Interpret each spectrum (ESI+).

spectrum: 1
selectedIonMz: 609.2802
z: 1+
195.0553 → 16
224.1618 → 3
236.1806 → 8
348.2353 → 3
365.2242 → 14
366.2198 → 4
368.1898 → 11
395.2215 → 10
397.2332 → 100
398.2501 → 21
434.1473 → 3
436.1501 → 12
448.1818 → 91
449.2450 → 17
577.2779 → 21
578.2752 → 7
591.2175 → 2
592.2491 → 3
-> C33H41N2O9+; most likely C33H40N2O9 as [M+H]+. No structure assigned. This scan alone may not settle the call. Confidence 0.76. Observed at 95 s. CE 35.
Chance of each structure for C33H40N2O9 [M+H]+: 30% Reserpine, COC(=O)C1C2CC3c4[nH]c5cc(OC)ccc5c4CCN3CC2CC(OC(=O)c2cc(OC)c(OC)c(OC)c2)C1OC | 15% Methoserpidine, COC(=O)C1C2CC3c4[nH]c5ccc(OC)cc5c4CCN3CC2CC(OC(=O)c2cc(OC)c(OC)c(OC)c2)C1OC | 55% something else
Peak assignments: m/z 397.2332 C20H33N2O6+ | m/z 368.1898 C15H30NO9+ | m/z 366.2198 C27H28N+ | m/z 195.0553 C12H7N2O+

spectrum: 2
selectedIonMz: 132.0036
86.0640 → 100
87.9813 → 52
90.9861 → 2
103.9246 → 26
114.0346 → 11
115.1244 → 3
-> Reads as inorganic or metal-containing ion. This scan alone may not settle the call. Confidence 0.77. Observed at 106 s. CE 35.

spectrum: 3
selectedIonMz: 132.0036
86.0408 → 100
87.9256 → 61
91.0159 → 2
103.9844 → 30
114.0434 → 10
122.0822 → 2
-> Reads as inorganic or metal-containing ion. This scan alone may not settle the call. Confidence 0.78. Observed at 97 s. CE 35.

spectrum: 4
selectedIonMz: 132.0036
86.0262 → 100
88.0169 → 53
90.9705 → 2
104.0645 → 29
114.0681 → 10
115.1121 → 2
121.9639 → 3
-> Reads as inorganic or metal-containing ion. This scan alone may not settle the call. Confidence 0.78. Observed at 105 s. CE 35.

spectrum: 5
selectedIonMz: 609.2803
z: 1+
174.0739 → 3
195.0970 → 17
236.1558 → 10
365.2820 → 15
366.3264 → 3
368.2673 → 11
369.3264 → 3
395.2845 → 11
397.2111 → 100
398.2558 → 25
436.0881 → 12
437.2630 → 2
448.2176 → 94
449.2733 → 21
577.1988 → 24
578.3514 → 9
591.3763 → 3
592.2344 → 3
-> [M+H]+ of C33H40N2O9; best candidate, uncertain: Reserpine, COC(=O)C1C2CC3c4[nH]c5cc(OC)ccc5c4CCN3CC2CC(OC(=O)c2cc(OC)c(OC)c(OC)c2)C1OC. Confidence 0.56. Observed at 110 s. CE 35.
Chance of each structure for C33H40N2O9 [M+H]+: 56% Reserpine, COC(=O)C1C2CC3c4[nH]c5cc(OC)ccc5c4CCN3CC2CC(OC(=O)c2cc(OC)c(OC)c(OC)c2)C1OC | 44% something else
Peak assignments: m/z 397.2111 C23H29N2O4+ | m/z 195.0970 C6H15N2O5+

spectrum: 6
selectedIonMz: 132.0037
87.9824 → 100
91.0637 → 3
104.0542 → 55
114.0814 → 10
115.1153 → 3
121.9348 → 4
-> Reads as inorganic or metal-containing ion. This scan alone may not settle the call. Confidence 0.78. Observed at 101 s. CE 35.

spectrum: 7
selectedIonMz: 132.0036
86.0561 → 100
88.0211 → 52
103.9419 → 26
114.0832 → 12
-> Reads as inorganic or metal-containing ion. This scan alone may not settle the call. Confidence 0.78. Observed at 110 s. CE 35.

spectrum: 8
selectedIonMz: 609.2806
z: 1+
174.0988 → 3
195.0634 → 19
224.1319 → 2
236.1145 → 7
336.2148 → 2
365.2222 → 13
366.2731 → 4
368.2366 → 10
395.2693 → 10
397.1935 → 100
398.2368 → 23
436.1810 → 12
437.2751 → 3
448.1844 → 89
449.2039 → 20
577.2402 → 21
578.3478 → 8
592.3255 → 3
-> [M+H]+ of C33H40N2O9; best candidate, uncertain: Reserpine, COC(=O)C1C2CC3c4[nH]c5cc(OC)ccc5c4CCN3CC2CC(OC(=O)c2cc(OC)c(OC)c(OC)c2)C1OC. This scan alone may not settle the call. Confidence 0.51. Observed at 99 s. CE 35.
Chance of each structure for C33H40N2O9 [M+H]+: 51% Reserpine, COC(=O)C1C2CC3c4[nH]c5cc(OC)ccc5c4CCN3CC2CC(OC(=O)c2cc(OC)c(OC)c(OC)c2)C1OC | 17% Methoserpidine, COC(=O)C1C2CC3c4[nH]c5ccc(OC)cc5c4CCN3CC2CC(OC(=O)c2cc(OC)c(OC)c(OC)c2)C1OC | 3% COC(=O)C1C2CC3c4[nH]c5cc(CO)ccc5c4CCN3CC2CC(OC(=O)c2cc(OC)c(OC)c(OC)c2)C1OC | 29% something else
Peak assignments: m/z 395.2693 C25H35N2O2+ | m/z 368.2366 C27H30N+ | m/z 365.2222 C23H29N2O2+ | m/z 236.1145 C9H18NO6+ | m/z 195.0634 C10H11O4+

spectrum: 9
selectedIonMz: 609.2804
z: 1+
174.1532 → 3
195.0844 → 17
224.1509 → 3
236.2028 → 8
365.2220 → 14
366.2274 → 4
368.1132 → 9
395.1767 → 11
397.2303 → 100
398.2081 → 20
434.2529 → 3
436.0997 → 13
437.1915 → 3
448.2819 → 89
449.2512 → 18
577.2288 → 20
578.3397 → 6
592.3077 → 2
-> Tentative composition C33H41N2O9+. This scan alone may not settle the call. Confidence 0.85. Observed at 108 s. CE 35.
Chance of each structure for C33H40N2O9 [M+H]+: 26% Reserpine, COC(=O)C1C2CC3c4[nH]c5cc(OC)ccc5c4CCN3CC2CC(OC(=O)c2cc(OC)c(OC)c(OC)c2)C1OC | 12% Methoserpidine, COC(=O)C1C2CC3c4[nH]c5ccc(OC)cc5c4CCN3CC2CC(OC(=O)c2cc(OC)c(OC)c(OC)c2)C1OC | 4% COc1ccc2c3c([nH]c2c1)C1CC2C(CC(OC(=O)c4cc(OC)c(OC)c(OC)c4)C(OC)C2OC(C)=O)CN1CC3 | 3% COC(=O)C1C2CC3c4[nH]c5cc(CO)ccc5c4CCN3CC2CC(OC(=O)c2cc(OC)c(OC)c(OC)c2)C1OC | 55% something else
Peak assignments: m/z 448.2819 C29H38NO3+ | m/z 436.0997 C23H18NO8+ | m/z 368.1132 C20H18NO6+ | m/z 365.2220 C23H29N2O2+ | m/z 236.2028 C15H26NO+ | m/z 195.0844 C7H15O6+

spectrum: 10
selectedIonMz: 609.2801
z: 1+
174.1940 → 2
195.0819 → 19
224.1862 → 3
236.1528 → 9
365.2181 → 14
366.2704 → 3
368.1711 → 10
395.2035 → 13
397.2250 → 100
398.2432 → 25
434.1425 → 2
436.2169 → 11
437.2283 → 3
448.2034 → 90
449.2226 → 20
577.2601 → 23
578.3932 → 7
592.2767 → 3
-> [M+H]+ of C33H40N2O9; a weak lead is Methoserpidine, COC(=O)C1C2CC3c4[nH]c5ccc(OC)cc5c4CCN3CC2CC(OC(=O)c2cc(OC)c(OC)c(OC)c2)C1OC or something close to it. This scan alone may not settle the call. Confidence 0.51. Observed at 106 s. CE 35.
Chance of each structure for C33H40N2O9 [M+H]+: 30% Reserpine, COC(=O)C1C2CC3c4[nH]c5cc(OC)ccc5c4CCN3CC2CC(OC(=O)c2cc(OC)c(OC)c(OC)c2)C1OC | 19% Methoserpidine, COC(=O)C1C2CC3c4[nH]c5ccc(OC)cc5c4CCN3CC2CC(OC(=O)c2cc(OC)c(OC)c(OC)c2)C1OC | 51% something else
Peak assignments: m/z 577.2601 C32H37N2O8+ (loss of CH4O) | m/z 449.2226 C30H29N2O2+ | m/z 368.1711 C18H26NO7+ | m/z 365.2181 C17H33O8+ | m/z 195.0819 C14H11O+

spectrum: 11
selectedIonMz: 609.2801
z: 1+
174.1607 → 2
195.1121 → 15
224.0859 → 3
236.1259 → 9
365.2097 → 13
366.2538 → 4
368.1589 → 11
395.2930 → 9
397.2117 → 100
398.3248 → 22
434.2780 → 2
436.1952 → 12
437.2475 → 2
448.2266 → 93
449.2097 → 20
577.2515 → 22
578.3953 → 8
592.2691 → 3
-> [M+H]+ of C33H40N2O9; best candidate, uncertain: Reserpine, COC(=O)C1C2CC3c4[nH]c5cc(OC)ccc5c4CCN3CC2CC(OC(=O)c2cc(OC)c(OC)c(OC)c2)C1OC. Confidence 0.56. Observed at 94 s. CE 35.
Chance of each structure for C33H40N2O9 [M+H]+: 56% Reserpine, COC(=O)C1C2CC3c4[nH]c5cc(OC)ccc5c4CCN3CC2CC(OC(=O)c2cc(OC)c(OC)c(OC)c2)C1OC | 22% Methoserpidine, COC(=O)C1C2CC3c4[nH]c5ccc(OC)cc5c4CCN3CC2CC(OC(=O)c2cc(OC)c(OC)c(OC)c2)C1OC | 22% something else
Peak assignments: m/z 577.2515 C32H37N2O8+ (loss of CH4O) | m/z 448.2266 C31H30NO2+ | m/z 436.1952 C22H30NO8+ | m/z 397.2117 C23H29N2O4+ | m/z 195.1121 C10H15N2O2+

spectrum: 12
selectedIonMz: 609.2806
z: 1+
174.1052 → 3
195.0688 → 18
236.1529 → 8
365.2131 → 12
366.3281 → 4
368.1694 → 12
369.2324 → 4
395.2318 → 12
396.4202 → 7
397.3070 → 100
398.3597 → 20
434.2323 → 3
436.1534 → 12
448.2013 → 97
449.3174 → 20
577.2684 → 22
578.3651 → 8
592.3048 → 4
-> Tentative composition C33H41N2O9+. Confidence 0.90. Observed at 90 s. CE 35.
Peak assignments: m/z 395.2318 C24H31N2O3+ | m/z 368.1694 C18H26NO7+ | m/z 365.2131 C24H29O3+

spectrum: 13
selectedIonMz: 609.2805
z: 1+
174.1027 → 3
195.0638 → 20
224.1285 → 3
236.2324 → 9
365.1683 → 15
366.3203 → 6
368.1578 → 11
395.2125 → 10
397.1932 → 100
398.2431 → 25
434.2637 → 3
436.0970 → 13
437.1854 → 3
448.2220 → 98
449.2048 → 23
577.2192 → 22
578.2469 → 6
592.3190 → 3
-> [M+H]+ of C33H40N2O9; best candidate, uncertain: Reserpine, COC(=O)C1C2CC3c4[nH]c5cc(OC)ccc5c4CCN3CC2CC(OC(=O)c2cc(OC)c(OC)c(OC)c2)C1OC. This scan alone may not settle the call. Confidence 0.51. Observed at 92 s. CE 35.
Chance of each structure for C33H40N2O9 [M+H]+: 51% Reserpine, COC(=O)C1C2CC3c4[nH]c5cc(OC)ccc5c4CCN3CC2CC(OC(=O)c2cc(OC)c(OC)c(OC)c2)C1OC | 17% Methoserpidine, COC(=O)C1C2CC3c4[nH]c5ccc(OC)cc5c4CCN3CC2CC(OC(=O)c2cc(OC)c(OC)c(OC)c2)C1OC | 3% COC(=O)C1C2CC3c4[nH]c5cc(CO)ccc5c4CCN3CC2CC(OC(=O)c2cc(OC)c(OC)c(OC)c2)C1OC | 29% something else
Peak assignments: m/z 449.2048 C26H29N2O5+ | m/z 395.2125 C27H27N2O+ | m/z 195.0638 C10H11O4+

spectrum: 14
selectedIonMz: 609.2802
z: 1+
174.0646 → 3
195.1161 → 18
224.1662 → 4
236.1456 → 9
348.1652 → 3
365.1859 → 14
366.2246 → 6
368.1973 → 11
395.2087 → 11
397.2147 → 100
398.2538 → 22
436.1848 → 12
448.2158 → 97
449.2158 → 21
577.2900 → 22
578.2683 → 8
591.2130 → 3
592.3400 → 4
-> [M+H]+ of C33H40N2O9; best candidate, uncertain: Reserpine, COC(=O)C1C2CC3c4[nH]c5cc(OC)ccc5c4CCN3CC2CC(OC(=O)c2cc(OC)c(OC)c(OC)c2)C1OC. Confidence 0.56. Observed at 104 s. CE 35.
Chance of each structure for C33H40N2O9 [M+H]+: 56% Reserpine, COC(=O)C1C2CC3c4[nH]c5cc(OC)ccc5c4CCN3CC2CC(OC(=O)c2cc(OC)c(OC)c(OC)c2)C1OC | 22% Methoserpidine, COC(=O)C1C2CC3c4[nH]c5ccc(OC)cc5c4CCN3CC2CC(OC(=O)c2cc(OC)c(OC)c(OC)c2)C1OC | 3% COC(=O)C1=C(OC)C(OC(=O)c2cc(OC)c(OC)c(OC)c2)CC2CN3CCC4c5ccc(OC)cc5NC4C3CC12 | 19% something else
Peak assignments: m/z 449.2158 C24H33O8+ | m/z 365.1859 C22H25N2O3+ | m/z 236.1456 C17H18N+ | m/z 195.1161 C15H15+

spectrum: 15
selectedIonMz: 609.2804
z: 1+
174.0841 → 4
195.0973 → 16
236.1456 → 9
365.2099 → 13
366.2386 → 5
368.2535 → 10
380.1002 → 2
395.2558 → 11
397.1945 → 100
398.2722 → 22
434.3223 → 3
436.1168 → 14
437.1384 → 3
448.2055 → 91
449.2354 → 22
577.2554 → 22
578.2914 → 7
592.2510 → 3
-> [M+H]+ of C33H40N2O9; best candidate, uncertain: Reserpine, COC(=O)C1C2CC3c4[nH]c5cc(OC)ccc5c4CCN3CC2CC(OC(=O)c2cc(OC)c(OC)c(OC)c2)C1OC. This scan alone may not settle the call. Confidence 0.51. Observed at 97 s. CE 35.
Chance of each structure for C33H40N2O9 [M+H]+: 51% Reserpine, COC(=O)C1C2CC3c4[nH]c5cc(OC)ccc5c4CCN3CC2CC(OC(=O)c2cc(OC)c(OC)c(OC)c2)C1OC | 21% Methoserpidine, COC(=O)C1C2CC3c4[nH]c5ccc(OC)cc5c4CCN3CC2CC(OC(=O)c2cc(OC)c(OC)c(OC)c2)C1OC | 28% something else
Peak assignments: m/z 577.2554 C32H37N2O8+ (loss of CH4O) | m/z 236.1456 C17H18N+ | m/z 195.0973 C6H15N2O5+

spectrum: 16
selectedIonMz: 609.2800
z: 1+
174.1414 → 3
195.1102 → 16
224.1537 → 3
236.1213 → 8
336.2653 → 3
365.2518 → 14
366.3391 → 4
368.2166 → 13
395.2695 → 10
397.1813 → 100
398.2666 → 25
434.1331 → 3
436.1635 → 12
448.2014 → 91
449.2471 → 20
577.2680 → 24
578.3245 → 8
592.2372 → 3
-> [M+H]+ of C33H40N2O9; best candidate, uncertain: Reserpine, COC(=O)C1C2CC3c4[nH]c5cc(OC)ccc5c4CCN3CC2CC(OC(=O)c2cc(OC)c(OC)c(OC)c2)C1OC. This scan alone may not settle the call. Confidence 0.50. Observed at 103 s. CE 35.
Chance of each structure for C33H40N2O9 [M+H]+: 50% Reserpine, COC(=O)C1C2CC3c4[nH]c5cc(OC)ccc5c4CCN3CC2CC(OC(=O)c2cc(OC)c(OC)c(OC)c2)C1OC | 21% Methoserpidine, COC(=O)C1C2CC3c4[nH]c5ccc(OC)cc5c4CCN3CC2CC(OC(=O)c2cc(OC)c(OC)c(OC)c2)C1OC | 29% something else
Peak assignments: m/z 397.1813 C27H25O3+

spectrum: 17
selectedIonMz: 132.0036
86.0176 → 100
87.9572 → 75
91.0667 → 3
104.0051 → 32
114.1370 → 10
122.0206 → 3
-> Reads as inorganic or metal-containing ion. This scan alone may not settle the call. Confidence 0.78. Observed at 94 s. CE 35.

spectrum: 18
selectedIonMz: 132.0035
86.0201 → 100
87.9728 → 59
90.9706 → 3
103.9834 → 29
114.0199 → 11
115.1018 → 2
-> Reads as inorganic or metal-containing ion. This scan alone may not settle the call. Confidence 0.78. Observed at 103 s. CE 35.

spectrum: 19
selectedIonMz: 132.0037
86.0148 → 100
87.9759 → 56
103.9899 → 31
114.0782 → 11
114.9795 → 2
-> Reads as inorganic or metal-containing ion. This scan alone may not settle the call. Confidence 0.78. Observed at 108 s. CE 35.

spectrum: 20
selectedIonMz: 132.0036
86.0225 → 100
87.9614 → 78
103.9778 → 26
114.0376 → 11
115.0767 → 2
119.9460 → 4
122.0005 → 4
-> Reads as inorganic or metal-containing ion. This scan alone may not settle the call. Confidence 0.78. Observed at 88 s. CE 35.

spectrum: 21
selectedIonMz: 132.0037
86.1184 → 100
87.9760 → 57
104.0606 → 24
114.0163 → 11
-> Reads as inorganic or metal-containing ion. This scan alone may not settle the call. Confidence 0.78. Observed at 92 s. CE 35.

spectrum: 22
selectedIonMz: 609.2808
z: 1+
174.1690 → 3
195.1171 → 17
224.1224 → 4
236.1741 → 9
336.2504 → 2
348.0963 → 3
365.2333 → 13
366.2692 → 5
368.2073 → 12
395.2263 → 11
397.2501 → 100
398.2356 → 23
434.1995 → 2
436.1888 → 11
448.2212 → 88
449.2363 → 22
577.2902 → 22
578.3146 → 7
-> [M+H]+ of C33H40N2O9; best candidate, uncertain: Reserpine, COC(=O)C1C2CC3c4[nH]c5cc(OC)ccc5c4CCN3CC2CC(OC(=O)c2cc(OC)c(OC)c(OC)c2)C1OC. This scan alone may not settle the call. Confidence 0.52. Observed at 112 s. CE 35.
Chance of each structure for C33H40N2O9 [M+H]+: 52% Reserpine, COC(=O)C1C2CC3c4[nH]c5cc(OC)ccc5c4CCN3CC2CC(OC(=O)c2cc(OC)c(OC)c(OC)c2)C1OC | 23% Methoserpidine, COC(=O)C1C2CC3c4[nH]c5ccc(OC)cc5c4CCN3CC2CC(OC(=O)c2cc(OC)c(OC)c(OC)c2)C1OC | 25% something else
Peak assignments: m/z 368.2073 C19H30NO6+ | m/z 365.2333 C21H33O5+ | m/z 195.1171 C15H15+

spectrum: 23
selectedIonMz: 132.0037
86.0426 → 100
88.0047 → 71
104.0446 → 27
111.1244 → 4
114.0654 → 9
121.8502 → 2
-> Reads as inorganic or metal-containing ion. This scan alone may not settle the call. Confidence 0.78. Observed at 90 s. CE 35.

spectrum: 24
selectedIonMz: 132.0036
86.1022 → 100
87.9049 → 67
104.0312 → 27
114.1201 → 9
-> Reads as inorganic or metal-containing ion. This scan alone may not settle the call. Confidence 0.78. Observed at 99 s. CE 35.

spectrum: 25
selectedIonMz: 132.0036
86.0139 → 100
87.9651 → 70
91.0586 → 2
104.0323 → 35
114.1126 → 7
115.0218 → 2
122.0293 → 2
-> Reads as inorganic or metal-containing ion. This scan alone may not settle the call. Confidence 0.78. Observed at 96 s. CE 35.

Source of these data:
Source given for the study: Cucurbita maxima
MS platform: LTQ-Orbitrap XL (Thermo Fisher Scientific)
Run details: tissue: fruit; treatment: boiled; isolate: KDRI2022_SE67_CM0001
Project: LC-MS analysis of boiled squash
Accession: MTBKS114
